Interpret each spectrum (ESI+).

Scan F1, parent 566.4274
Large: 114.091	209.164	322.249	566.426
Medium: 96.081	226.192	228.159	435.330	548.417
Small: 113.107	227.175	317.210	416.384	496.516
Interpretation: [M+H]+ of C30H55N5O5; best candidate, uncertain: O=C1CCCCCNC(=O)CCCCCNC(=O)CCCCCNC(=O)CCCCCNC(=O)CCCCCN1. tR 3.1 min.
Annotated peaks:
96.081 = C6H10N+
113.107 = C6H13N2+
114.091 = C6H12NO+
209.164 = C12H21N2O+
226.192 = C12H24N3O+
227.175 = C12H23N2O2+
228.159 = C12H22NO3+
322.249 = C18H32N3O2+
416.384 = C23H50N3O3+ (C7H6N2O2 lost)
548.417 = C30H54N5O4+ (H2O lost)
566.426 = precursor
Chance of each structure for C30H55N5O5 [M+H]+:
O=C1CCCCCNC(=O)CCCCCNC(=O)CCCCCNC(=O)CCCCCNC(=O)CCCCCN1: 57%
other: 43%

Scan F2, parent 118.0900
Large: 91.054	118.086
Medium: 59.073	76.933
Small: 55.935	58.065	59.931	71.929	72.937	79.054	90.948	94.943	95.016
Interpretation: No confident match or formula. tR 3.5 min.

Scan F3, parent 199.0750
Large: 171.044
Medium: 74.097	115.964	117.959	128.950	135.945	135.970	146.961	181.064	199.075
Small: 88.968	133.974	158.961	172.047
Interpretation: Ion C13H11O2+, likely [M+H]+ of C13H10O2; structure open. tR 3.6 min.
Annotated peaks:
171.044 = C11H7O2+ (C2H4 lost)
181.064 = C13H9O+ (H2O lost)
199.075 = precursor

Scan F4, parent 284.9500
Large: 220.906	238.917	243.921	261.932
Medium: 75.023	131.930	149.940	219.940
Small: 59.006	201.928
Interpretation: Reads as inorganic or metal-containing ion. tR 4.2 min.

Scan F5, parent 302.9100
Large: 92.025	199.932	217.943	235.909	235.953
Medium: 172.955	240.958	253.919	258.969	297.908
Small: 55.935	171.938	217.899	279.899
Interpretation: Reads as inorganic or metal-containing ion. tR 4.2 min.

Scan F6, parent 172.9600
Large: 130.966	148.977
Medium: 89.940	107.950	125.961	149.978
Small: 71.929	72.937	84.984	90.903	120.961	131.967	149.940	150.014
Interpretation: Reads as inorganic or metal-containing ion. tR 4.2 min.

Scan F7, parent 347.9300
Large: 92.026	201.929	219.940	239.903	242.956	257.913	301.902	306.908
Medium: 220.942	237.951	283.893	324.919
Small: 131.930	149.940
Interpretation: Reads as inorganic or metal-containing ion. tR 4.2 min.

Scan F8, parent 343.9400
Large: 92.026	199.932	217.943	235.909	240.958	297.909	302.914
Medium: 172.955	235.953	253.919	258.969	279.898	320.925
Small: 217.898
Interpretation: Reads as inorganic or metal-containing ion. tR 4.2 min.

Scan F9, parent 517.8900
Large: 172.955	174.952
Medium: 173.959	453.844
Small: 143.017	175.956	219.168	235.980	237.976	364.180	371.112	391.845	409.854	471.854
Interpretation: Reads as inorganic or metal-containing ion. tR 4.2 min.

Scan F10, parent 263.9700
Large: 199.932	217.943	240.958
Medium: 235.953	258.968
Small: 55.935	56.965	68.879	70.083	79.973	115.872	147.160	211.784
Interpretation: Reads as inorganic or metal-containing ion. tR 4.2 min.

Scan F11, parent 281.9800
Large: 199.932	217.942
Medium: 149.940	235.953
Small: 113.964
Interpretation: Reads as inorganic or metal-containing ion. tR 4.2 min.

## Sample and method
Study organism: Mus musculus
Instrument: Q Exactive
Study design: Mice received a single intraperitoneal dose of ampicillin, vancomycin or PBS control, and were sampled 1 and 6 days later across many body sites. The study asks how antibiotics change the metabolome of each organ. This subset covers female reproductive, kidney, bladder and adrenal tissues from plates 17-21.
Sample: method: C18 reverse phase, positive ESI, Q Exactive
Study: ABX 3D Mouse Plates 17-21
